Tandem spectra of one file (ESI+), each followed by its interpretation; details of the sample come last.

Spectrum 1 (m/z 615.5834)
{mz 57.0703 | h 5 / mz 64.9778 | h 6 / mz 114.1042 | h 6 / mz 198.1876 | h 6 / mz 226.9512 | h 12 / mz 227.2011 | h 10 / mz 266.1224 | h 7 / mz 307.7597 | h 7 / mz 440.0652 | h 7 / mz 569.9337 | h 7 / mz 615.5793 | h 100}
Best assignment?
Ion formula probably C38H76N2NaO2+. This ion alone may not settle the call. It comes off at 1258 s.

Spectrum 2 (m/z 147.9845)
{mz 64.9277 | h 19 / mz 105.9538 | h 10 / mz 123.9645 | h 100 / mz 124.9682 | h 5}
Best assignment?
Likely inorganic or metal-containing ion. It comes off at 1258 s.

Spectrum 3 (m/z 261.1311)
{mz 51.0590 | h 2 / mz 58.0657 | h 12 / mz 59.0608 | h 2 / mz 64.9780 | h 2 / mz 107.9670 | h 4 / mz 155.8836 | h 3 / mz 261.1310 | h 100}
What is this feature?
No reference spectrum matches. No confident formula. It comes off at 1258 s.

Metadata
MS platform: Q-Exactive plus
Method: MS1 resolution 17K, TOP4
Dose: concentration level 4
Material: NIH standard mixture
Run type: standard
Title: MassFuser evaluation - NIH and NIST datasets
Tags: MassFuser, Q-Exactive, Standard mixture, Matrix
